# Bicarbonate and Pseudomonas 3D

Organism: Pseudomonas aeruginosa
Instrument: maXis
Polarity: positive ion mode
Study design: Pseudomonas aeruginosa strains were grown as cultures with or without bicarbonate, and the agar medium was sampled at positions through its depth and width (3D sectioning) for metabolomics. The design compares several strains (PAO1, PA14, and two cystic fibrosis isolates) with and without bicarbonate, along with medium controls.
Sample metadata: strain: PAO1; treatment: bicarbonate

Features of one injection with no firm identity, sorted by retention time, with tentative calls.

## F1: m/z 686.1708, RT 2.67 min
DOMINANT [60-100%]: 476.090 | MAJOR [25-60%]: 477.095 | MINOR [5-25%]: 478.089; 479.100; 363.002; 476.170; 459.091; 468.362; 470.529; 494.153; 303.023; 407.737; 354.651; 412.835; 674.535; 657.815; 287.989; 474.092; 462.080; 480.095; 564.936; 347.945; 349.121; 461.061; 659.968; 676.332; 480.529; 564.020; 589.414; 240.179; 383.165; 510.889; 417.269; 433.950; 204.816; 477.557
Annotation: Formula candidates: C32H32NO16+, score 0.20.

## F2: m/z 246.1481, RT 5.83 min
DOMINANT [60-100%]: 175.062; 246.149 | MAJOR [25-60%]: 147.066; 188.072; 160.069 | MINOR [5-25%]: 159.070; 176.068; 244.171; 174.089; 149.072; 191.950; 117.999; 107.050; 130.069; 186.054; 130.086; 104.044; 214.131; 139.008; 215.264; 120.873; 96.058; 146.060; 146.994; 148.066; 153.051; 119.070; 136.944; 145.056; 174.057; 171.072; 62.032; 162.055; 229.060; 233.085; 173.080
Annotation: Ion formula probably C15H20NO2+. Much of the strong signal is not assigned to this ion.

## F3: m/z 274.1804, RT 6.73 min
DOMINANT [60-100%]: 175.062 [C10H9NO2+•]; 274.179 [C17H24NO2+ (precursor)] | MAJOR [25-60%]: 188.070 [C11H10NO2+ (C6H14 lost)]; 146.059 [C9H8NO+] | MINOR [5-25%]: 147.065; 159.066; 186.054; 202.084 [C12H12NO2+ (C5H12 lost)]; 272.199; 172.075 [C11H10NO+]; 187.055; 176.063; 189.075; 160.074; 272.165; 202.119; 174.054 [C10H8NO2+] | TRACE [0-5%]: 130.063; 146.089; 192.076; 91.054 [C7H7+]; 162.060; 213.091; 54.902; 119.049; 118.062; 157.104; 121.026; 148.113; 174.931; 132.084; 168.082; 125.097; 136.098; 148.067; 272.264
Annotation: Ion C17H24NO2+, likely [M+H]+ of C17H23NO2; structure open. This scan alone may not settle the call.
Chance of each structure for C17H23NO2 [M+H]+: 1-hydroxy-2-octylquinolin-4-one, CCCCCCCCc1cc(=O)c2ccccc2n1O (0.05); 3-hydroxy-2-octyl-1H-quinolin-4-one, CCCCCCCCc1nc2ccccc2c(O)c1O (in silico) (0.05); not listed (0.90)
